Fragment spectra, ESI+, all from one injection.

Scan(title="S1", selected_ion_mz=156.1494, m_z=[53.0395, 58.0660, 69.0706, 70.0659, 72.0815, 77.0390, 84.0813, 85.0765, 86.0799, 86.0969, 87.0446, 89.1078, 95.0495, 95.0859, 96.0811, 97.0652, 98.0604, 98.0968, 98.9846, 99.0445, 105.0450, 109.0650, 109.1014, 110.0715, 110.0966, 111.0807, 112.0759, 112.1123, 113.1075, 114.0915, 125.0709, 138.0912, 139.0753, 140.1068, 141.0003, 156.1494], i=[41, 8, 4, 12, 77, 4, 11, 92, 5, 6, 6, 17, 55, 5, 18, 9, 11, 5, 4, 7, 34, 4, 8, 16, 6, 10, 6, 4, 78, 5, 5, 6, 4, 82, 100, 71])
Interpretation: Best ion formula, uncertain: C8H18N3+. Estimated probability 0.80. Observed at 965 s. Collision energy 30.
Peak assignments: 53.0395 C4H5+; 58.0660 C3H8N+ loss of C5H10N2; 69.0706 C5H9+ loss of C3H9N3; 70.0659 C4H8N+ loss of C4H10N2; 72.0815 C4H10N+ loss of C4H8N2; 84.0813 C5H10N+ loss of C3H8N2; 85.0765 C4H9N2+ loss of C4H9N; 86.0969 C5H12N+ loss of C3H6N2; 89.1078 C4H13N2+ loss of C4H5N; 95.0859 C7H11+ loss of CH7N3; 96.0811 C6H10N+ loss of C2H8N2; 98.0968 C6H12N+ loss of C2H6N2; 110.0966 C7H12N+ loss of CH6N2; 113.1075 C6H13N2+ loss of C2H5N; 156.1494 C8H18N3+ precursor

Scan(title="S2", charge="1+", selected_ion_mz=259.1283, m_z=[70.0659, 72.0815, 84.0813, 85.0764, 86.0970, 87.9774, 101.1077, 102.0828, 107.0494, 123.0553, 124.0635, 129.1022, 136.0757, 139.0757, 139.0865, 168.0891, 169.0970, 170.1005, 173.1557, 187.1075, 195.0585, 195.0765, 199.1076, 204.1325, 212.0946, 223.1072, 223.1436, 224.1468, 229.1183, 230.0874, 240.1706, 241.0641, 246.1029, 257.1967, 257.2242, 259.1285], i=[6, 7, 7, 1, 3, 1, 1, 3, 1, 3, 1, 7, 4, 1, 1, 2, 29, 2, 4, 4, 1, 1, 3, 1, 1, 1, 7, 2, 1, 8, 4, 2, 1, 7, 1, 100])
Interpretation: By mass alone: 86.0970 C5H12N+, 84.0813 C5H10N+, 72.0815 C4H10N+, 70.0659 C4H8N+. Commonly read as 84.0813 (lysine or pipecolate immonium), 70.0659 (proline immonium), though other structures fit. Candidate ion formulas, none certain: C11H19N2O5+, score 0.22. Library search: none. Observed at 966 s. Collision energy 30.

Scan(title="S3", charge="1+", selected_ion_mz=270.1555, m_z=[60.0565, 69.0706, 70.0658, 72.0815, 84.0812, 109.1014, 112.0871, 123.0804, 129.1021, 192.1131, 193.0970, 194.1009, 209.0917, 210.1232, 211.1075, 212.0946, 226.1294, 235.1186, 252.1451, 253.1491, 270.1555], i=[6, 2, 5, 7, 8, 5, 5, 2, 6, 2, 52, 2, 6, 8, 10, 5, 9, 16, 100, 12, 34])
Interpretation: Best ion formula, uncertain: C11H20N5O3+. Estimated probability 0.56. Observed at 966 s. Collision energy 30.
Peak assignments: 70.0658 C4H8N+; 72.0815 C4H10N+; 84.0812 C5H10N+; 109.1014 C8H13+; 112.0871 C5H10N3+; 129.1021 C6H13N2O+; 193.0970 C10H13N2O2+ loss of CH7N3O; 209.0917 C10H13N2O3+ loss of CH7N3; 210.1232 C10H16N3O2+ loss of CH4N2O; 211.1075 C10H15N2O3+ loss of CH5N3; 226.1294 C9H16N5O2+ loss of C2H4O; 235.1186 C11H15N4O2+ loss of H2O + NH3; 252.1451 C11H18N5O2+ loss of H2O; 270.1555 C11H20N5O3+ precursor
Possible structures for C11H19N5O3 [M+H]+ (probability): N=C(N)NCCCC1NC(=O)C2(O)CCCN2C1=O (in silico) 12%; other 88%

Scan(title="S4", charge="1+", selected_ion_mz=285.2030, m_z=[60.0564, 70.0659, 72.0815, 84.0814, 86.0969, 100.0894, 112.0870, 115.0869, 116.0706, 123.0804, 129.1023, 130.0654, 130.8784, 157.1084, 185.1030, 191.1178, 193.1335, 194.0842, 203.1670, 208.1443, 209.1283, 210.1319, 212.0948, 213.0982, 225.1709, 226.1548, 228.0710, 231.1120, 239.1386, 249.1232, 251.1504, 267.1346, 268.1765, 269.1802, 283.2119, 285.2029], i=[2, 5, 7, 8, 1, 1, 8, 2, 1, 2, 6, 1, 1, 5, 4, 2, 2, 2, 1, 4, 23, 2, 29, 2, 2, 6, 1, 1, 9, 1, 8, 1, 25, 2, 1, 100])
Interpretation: Best ion formula, uncertain: C12H25N6O2+. This spectrum alone may not be enough to confirm it. Estimated probability 0.78. Observed at 966 s. Collision energy 30.
Peak assignments: 70.0659 C4H8N+; 72.0815 C4H10N+; 84.0814 C5H10N+; 86.0969 C5H12N+; 112.0870 C5H10N3+; 115.0869 C5H11N2O+; 116.0706 C5H10NO2+; 123.0804 C8H11O+; 129.1023 C6H13N2O+; 130.0654 C9H8N+; 157.1084 C6H13N4O+; 185.1030 C7H13N4O2+; 208.1443 C11H18N3O+ loss of CH7N3O; 225.1709 C11H21N4O+ loss of CH4N2O; 226.1548 C11H20N3O2+ loss of CH5N3; 239.1386 C10H17N5O2+•; 268.1765 C12H22N5O2+ loss of NH3; 285.2029 C12H25N6O2+ precursor
Possible structures for C12H24N6O2 [M+H]+ (probability): N=C(N)NCCCCNC(=O)C1CCCN1C(=O)CN (in silico) 16%; other 84%

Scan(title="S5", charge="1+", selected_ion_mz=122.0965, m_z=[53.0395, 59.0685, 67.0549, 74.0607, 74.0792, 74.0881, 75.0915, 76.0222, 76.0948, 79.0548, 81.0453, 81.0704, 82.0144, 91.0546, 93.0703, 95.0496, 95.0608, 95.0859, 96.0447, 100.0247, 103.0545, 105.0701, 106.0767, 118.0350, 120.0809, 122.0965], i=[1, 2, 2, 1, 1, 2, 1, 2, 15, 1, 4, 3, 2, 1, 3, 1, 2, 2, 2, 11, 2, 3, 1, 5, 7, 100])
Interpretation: Best ion formula, uncertain: C8H12N+. This ion alone may not settle the call. Observed at 967 s. Collision energy 30.

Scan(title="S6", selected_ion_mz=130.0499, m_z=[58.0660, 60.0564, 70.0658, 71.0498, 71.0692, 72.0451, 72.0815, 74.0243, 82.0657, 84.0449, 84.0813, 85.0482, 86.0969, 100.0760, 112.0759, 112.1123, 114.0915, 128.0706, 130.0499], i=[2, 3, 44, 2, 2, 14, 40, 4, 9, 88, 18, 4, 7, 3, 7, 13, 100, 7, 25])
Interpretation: Best ion formula, uncertain: C5H8NO3+. The spectrum may be mixed. Observed at 968 s. Collision energy 30.

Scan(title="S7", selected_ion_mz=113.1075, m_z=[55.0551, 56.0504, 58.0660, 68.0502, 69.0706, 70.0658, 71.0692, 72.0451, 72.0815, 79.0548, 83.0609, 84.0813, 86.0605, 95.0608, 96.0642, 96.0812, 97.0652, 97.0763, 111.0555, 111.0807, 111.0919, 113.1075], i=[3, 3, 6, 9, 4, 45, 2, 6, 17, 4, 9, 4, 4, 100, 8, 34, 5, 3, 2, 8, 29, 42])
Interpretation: Ion C6H13N2+, likely [M+H]+ of C6H12N2; structure open. Observed at 968 s. Collision energy 30.

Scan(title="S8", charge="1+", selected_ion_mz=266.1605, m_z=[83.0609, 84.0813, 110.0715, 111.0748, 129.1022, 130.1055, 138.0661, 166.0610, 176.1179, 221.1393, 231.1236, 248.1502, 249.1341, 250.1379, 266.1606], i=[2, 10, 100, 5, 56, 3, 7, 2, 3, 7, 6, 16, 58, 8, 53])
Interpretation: Ion C12H20N5O2+, likely [M+H]+ of C12H19N5O2; structure open. Likely class: Carboxylic acids and derivatives. Estimated probability 0.76. Observed at 969 s. Collision energy 30.
Peak assignments: 84.0813 C5H10N+; 110.0715 C5H8N3+; 129.1022 C6H13N2O+; 138.0661 C6H8N3O+; 231.1236 C12H15N4O+ loss of H2O + NH3; 248.1502 C12H18N5O+ loss of H2O; 249.1341 C12H17N4O2+ loss of NH3; 266.1606 C12H20N5O2+ precursor
Possible structures for C12H19N5O2 [M+H]+ (probability): NCCCCC1NC(=O)C(Cc2cnc[nH]2)NC1=O (in silico) 15%; other 85%

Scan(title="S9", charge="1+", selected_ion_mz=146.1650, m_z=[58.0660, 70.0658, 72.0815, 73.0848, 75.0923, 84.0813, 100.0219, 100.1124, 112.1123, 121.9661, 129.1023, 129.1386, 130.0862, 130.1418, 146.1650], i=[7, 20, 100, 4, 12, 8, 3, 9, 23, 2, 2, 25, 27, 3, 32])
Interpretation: Likely spermidine, NCCCCNCCCN or a close isomer (C7H19N3, [M+H]+). Likely class: Organonitrogen compounds. Estimated probability 0.82. Observed at 969 s. Collision energy 30.
Peak assignments: 58.0660 C3H8N+ loss of C4H12N2; 70.0658 C4H8N+ loss of C3H12N2; 72.0815 C4H10N+ loss of C3H10N2; 75.0923 C3H11N2+ loss of C4H9N; 100.1124 C6H14N+ loss of CH6N2; 129.1386 C7H17N2+ loss of NH3; 146.1650 C7H20N3+ precursor
Possible structures for C7H19N3 [M+H]+ (probability): spermidine, NCCCCNCCCN 46%; other 54%

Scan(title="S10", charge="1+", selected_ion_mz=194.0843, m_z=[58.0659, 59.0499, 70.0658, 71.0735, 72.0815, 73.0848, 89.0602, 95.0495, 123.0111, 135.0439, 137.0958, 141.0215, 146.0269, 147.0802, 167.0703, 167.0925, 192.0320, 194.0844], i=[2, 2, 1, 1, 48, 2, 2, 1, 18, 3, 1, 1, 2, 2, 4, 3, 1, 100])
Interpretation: Best ion formula, uncertain: C7H16NO3S+. Estimated probability 0.77. Observed at 969 s. Collision energy 30.
Peak assignments: 58.0659 C3H8N+; 72.0815 C4H10N+; 123.0111 C3H7O3S+ loss of C4H9N; 194.0844 C7H16NO3S+ precursor

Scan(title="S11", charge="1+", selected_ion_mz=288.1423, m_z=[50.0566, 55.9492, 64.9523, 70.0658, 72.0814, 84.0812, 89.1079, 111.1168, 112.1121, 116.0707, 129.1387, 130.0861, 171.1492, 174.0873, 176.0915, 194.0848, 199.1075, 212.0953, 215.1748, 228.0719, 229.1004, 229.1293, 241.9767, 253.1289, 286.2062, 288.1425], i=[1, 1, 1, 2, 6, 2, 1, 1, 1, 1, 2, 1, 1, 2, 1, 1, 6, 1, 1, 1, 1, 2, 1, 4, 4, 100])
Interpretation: Ion C12H19N5NaO2+, likely [M+Na]+ of C12H19N5O2; structure open. Likely class: Carboxylic acids and derivatives. This ion alone may not settle the call. Estimated probability 0.71. Observed at 969 s. Collision energy 30.
Peak assignments: 70.0658 C4H8N+; 72.0814 C4H10N+; 84.0812 C5H10N+; 89.1079 C4H13N2+; 111.1168 C8H15+; 112.1121 C7H14N+; 116.0707 C5H10NO2+; 129.1387 C7H17N2+; 130.0861 C6H12NO2+; 171.1492 C9H19N2O+; 174.0873 C7H11N4Na+•; 176.0915 C6H11N5Na+; 229.1293 C10H16N5Na+•; 288.1425 C12H19N5NaO2+ precursor

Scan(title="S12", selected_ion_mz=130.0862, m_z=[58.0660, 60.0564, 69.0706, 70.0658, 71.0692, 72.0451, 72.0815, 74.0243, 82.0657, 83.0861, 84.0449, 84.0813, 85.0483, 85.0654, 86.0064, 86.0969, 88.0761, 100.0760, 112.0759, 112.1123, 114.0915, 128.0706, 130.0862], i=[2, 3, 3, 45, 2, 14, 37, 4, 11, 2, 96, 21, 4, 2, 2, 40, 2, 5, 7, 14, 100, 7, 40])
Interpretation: Ion C6H12NO2+, likely [M+H]+ of C6H11NO2; structure open. Estimated probability 0.87. The spectrum may be mixed. Observed at 970 s. Collision energy 30.
Peak assignments: 70.0658 C4H8N+ loss of C2H4O2; 72.0451 C3H6NO+ loss of C3H6O; 72.0815 C4H10N+ loss of C2H2O2; 74.0243 C2H4NO2+ loss of C4H8; 82.0657 C5H8N+ loss of CH4O2; 84.0449 C4H6NO+ loss of C2H6O; 84.0813 C5H10N+ loss of CH2O2; 86.0969 C5H12N+ loss of CO2; 100.0760 C5H10NO+ loss of CH2O; 112.0759 C6H10NO+ loss of H2O; 130.0862 C6H12NO2+ precursor

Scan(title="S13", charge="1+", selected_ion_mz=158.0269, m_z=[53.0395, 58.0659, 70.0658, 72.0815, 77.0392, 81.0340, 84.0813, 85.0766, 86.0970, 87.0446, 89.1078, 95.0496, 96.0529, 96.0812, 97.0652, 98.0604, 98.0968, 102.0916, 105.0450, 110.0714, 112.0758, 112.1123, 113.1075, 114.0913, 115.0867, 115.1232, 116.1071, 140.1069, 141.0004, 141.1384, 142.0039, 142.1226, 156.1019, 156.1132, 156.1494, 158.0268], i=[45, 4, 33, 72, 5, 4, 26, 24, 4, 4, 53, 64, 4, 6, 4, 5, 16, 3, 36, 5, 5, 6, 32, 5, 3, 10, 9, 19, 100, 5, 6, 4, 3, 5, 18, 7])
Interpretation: Tentatively Benzenesulfonamide, NS(=O)(=O)c1ccccc1 (C6H7NO2S, [M+H]+). The spectrum may be mixed. Observed at 970 s. Collision energy 30.

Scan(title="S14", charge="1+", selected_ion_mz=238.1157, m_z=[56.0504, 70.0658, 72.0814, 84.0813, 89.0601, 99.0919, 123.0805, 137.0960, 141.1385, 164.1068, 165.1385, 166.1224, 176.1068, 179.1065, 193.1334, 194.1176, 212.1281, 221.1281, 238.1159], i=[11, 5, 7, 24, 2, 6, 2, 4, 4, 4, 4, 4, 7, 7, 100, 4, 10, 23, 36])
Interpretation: The ion is C9H17N3NaO3+. This ion alone may not settle the call. Much of the strong signal is not assigned to this ion. Observed at 970 s. Collision energy 30.

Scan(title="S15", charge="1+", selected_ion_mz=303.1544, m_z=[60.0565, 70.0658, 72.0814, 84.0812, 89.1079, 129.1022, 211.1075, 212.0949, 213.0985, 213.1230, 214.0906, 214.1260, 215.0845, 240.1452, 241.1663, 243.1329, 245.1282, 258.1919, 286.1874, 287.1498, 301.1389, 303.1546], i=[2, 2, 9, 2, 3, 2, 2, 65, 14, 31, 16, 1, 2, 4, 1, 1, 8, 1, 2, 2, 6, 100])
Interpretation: Candidate ion formulas, none certain: C13H23N2O6+, score 0.84. Top candidate: [M+H]+ of C13H22N2O6. Assuming C13H23N2O6+: fragments: 213.1230 C10H17N2O3+, 89.1079 C4H13N2+, 72.0814 C4H10N+. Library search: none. Observed at 971 s. Collision energy 30.

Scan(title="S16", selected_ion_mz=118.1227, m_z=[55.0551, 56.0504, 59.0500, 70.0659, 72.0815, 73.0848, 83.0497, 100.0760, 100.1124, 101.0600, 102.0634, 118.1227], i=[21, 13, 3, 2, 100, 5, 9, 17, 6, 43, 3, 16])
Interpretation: Ion C6H16NO+, likely [M+H]+ of C6H15NO; structure open. This scan alone may not settle the call. Estimated probability 0.89. The spectrum may be mixed. Observed at 971 s. Collision energy 30.
Peak assignments: 55.0551 C4H7+ loss of C2H9NO; 56.0504 C3H6N+ loss of C3H10O; 72.0815 C4H10N+ loss of C2H6O; 100.1124 C6H14N+ loss of H2O; 118.1227 C6H16NO+ precursor
Possible structures for C6H15NO [M+H]+ (probability): N,N-Diethylethanolamine, CCN(CC)CCO 37%; other 63%

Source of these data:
Organism: Mus musculus gut microbiota
Acquired on: Thermo Q Exactive Orbitrap
Dose: 4 g/L
Time: 24 h
Material: culture medium of fecal microbiota
Method: HILIC positive mode
Treatment: 13C-cellulose
This injection: chromatography: HILIC; SeQuant ZIC-HILIC (150 x 2.1mm, 5um)
Project: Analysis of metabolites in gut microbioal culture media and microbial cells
